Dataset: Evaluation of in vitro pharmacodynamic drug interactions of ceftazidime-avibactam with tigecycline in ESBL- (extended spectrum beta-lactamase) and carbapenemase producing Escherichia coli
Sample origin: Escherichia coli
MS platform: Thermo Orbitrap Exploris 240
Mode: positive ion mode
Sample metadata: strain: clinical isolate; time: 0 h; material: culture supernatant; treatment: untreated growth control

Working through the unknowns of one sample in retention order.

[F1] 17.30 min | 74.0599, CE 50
74.0599, 100 precursor | 57.0699, 5 | 57.0334, 40 C3H5O+ | 56.0494, 81 C3H6N+ | 46.0650, 9 C2H8N+
-> Ion C3H8NO+, likely [M+H]+ of C3H7NO; structure open. (p = 0.89).
Ranked candidates for C3H7NO [M+H]+: 39% Aminoacetone, CC(=O)CN | 9% Propanamide, CCC(N)=O | 3% 2-aminoprop-2-en-1-ol, C=C(N)CO | 49% none of these

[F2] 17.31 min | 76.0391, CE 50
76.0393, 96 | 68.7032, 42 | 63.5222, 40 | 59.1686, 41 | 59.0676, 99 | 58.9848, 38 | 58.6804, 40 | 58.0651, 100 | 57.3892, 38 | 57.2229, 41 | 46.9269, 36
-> Ion formula probably C2H6NO2+. Some main peaks are unassigned, so the spectrum may be mixed.

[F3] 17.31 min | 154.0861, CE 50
154.0858, 100 precursor | 108.0808, 47 C7H10N+ | 72.5950, 13 | 48.2448, 12 | 47.4754, 11
-> Ion formula C8H12NO2+; adduct and structure open. This scan alone may not settle the call. (p = 0.98)

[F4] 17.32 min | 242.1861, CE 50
242.1860, 24 precursor | 225.1612, 100 | 197.1643, 36 C11H21N2O+ | 152.1438, 28 C10H18N+ | 141.1022, 56 C7H13N2O+ | 137.9529, 20 | 113.1073, 36 C6H13N2+ | 112.0761, 34 C6H10NO+ | 86.0963, 73 C5H12N+ | 85.0399, 36 C3H5N2O+ | 84.0808, 84 C5H10N+ | 72.0809, 24 C4H10N+
-> Ion C12H24N3O2+, likely [M+H]+ of C12H23N3O2; structure open. (p = 0.74).
Ranked candidates for C12H23N3O2 [M+H]+: 34% 3-(4-aminobutyl)-6-(2-methylpropyl)piperazine-2,5-dione, CC(C)CC1NC(=O)C(CCCCN)NC1=O | 12% 3-(4-aminobutyl)-6-[(2S)-butan-2-yl]piperazine-2,5-dione, CCC(C)C1NC(=O)C(CCCCN)NC1=O (in silico) | 54% none of these

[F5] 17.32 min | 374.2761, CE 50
175.1191, 11 C6H15N4O2+ | 149.8767, 8 | 139.1198, 7 | 129.1023, 33 C6H13N2O+ | 97.0794, 7 | 84.0807, 100 C5H10N+ | 73.0277, 7 C3H5O2+ | 70.0652, 15 C4H8N+
-> Ion C17H36N5O4+, likely [M+H]+ of C17H35N5O4; structure open. (p = 0.85) The spectrum may be mixed.
Ranked candidates for C17H35N5O4 [M+H]+: 21% Lys-Lys-Val, CC(C)C(NC(=O)C(CCCCN)NC(=O)C(N)CCCCN)C(=O)O | 9% lysylvalyllysine, CC(C)C(NC(=O)C(N)CCCCN)C(=O)NC(CCCCN)C(=O)O | 70% none of these

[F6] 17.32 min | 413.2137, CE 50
378.6664, 10 | 218.2625, 9 | 217.0567, 9 C6H9N4O5+ | 110.0711, 100 C5H8N3+ | 95.0549, 11 | 84.0808, 44 C5H10N+ | 57.0582, 11
-> Ion formula probably C17H29N6O6+. (p = 0.57).
Ranked candidates for C17H28N6O6 [M+H]+: 20% histidylglutamyllysine, NCCCCC(NC(=O)C(CCC(=O)O)NC(=O)C(N)Cc1cnc[nH]1)C(=O)O | 4% NCCCCC(NC(=O)C(Cc1cnc[nH]1)NC(=O)C(N)CCC(=O)O)C(=O)O | 76% none of these

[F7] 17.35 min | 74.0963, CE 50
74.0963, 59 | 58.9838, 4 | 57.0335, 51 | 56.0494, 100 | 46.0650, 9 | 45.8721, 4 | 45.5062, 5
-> Ion formula C4H12N+; adduct and structure open. This scan alone may not settle the call. The spectrum may be mixed.

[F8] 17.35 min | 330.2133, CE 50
130.0860, 12 C6H12NO2+ | 129.1021, 17 C6H13N2O+ | 84.0808, 100 C5H10N+ | 70.0651, 48 C4H8N+
-> Ion C14H28N5O4+, likely [M+H]+ of C14H27N5O4; structure open. (p = 0.77)

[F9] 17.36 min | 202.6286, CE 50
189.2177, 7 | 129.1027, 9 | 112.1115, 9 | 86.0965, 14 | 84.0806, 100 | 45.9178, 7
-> Formula: undetermined. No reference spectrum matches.

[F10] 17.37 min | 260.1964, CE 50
147.1134, 15 C6H15N2O2+ | 129.1017, 12 C6H13N2O+ | 86.0967, 22 C5H12N+ | 84.0806, 100 C5H10N+
-> Tentatively H-Lys-Leu-OH, CC(C)CC(NC(=O)C(N)CCCCN)C(=O)O or a related isomer (C12H25N3O3, [M+H]+). Likely class: Carboxylic acids and derivatives. (p = 0.57).
Ranked candidates for C12H25N3O3 [M+H]+: 57% H-Lys-Leu-OH, CC(C)CC(NC(=O)C(N)CCCCN)C(=O)O | 4% Lysyl-Isoleucine, CCC(C)C(NC(=O)C(N)CCCCN)C(=O)O | 39% none of these

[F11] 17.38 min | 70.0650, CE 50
70.0650, 100 precursor | 68.0495, 1 | 43.0541, 1 C3H7+
-> Ion formula C4H8N+; adduct and structure open. (p = 0.99)

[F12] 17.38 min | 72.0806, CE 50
72.0807, 100 precursor | 57.0572, 12 | 55.0541, 94 C4H7+
-> Ion formula C4H10N+; adduct and structure open. May be an in-source fragment. (p = 1.00)

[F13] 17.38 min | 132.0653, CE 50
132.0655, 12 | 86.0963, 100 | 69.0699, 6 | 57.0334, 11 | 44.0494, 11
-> Ion formula C5H10NO3+; adduct and structure open. Some main peaks are unassigned, so the spectrum may be mixed. The spectrum may be mixed.

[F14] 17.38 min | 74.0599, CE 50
74.0599, 100 precursor | 57.0699, 7 | 57.0334, 37 C3H5O+ | 56.0494, 89 C3H6N+ | 46.0651, 9 C2H8N+
-> Ion C3H8NO+, likely [M+H]+ of C3H7NO; structure open. (p = 0.89).
Ranked candidates for C3H7NO [M+H]+: 39% Aminoacetone, CC(=O)CN | 9% Propanamide, CCC(N)=O | 3% 2-aminoprop-2-en-1-ol, C=C(N)CO | 49% none of these

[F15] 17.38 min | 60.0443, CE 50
60.0443, 100 precursor | 53.0707, 2 | 51.7699, 2 | 43.0178, 36 C2H3O+ | 42.0337, 14 C2H4N+
-> Ion formula C2H6NO+; adduct and structure open. (p = 1.00).
Ranked candidates for C2H5NO [M+H]+: 19% N-Methylformamide, CNC=O | 3% Aminoacetaldehyde, NCC=O | 3% Acetamide, CC(N)=O | 75% none of these

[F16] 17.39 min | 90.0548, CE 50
90.0550, 6 precursor | 44.0494, 100 C2H6N+
-> Tentatively Alanine, CC(N)C(=O)O (C3H7NO2, [M+H]+). (p = 0.51).
Ranked candidates for C3H7NO2 [M+H]+: 51% Alanine, CC(N)C(=O)O | 13% Sarcosine, CNCC(=O)O | 36% none of these
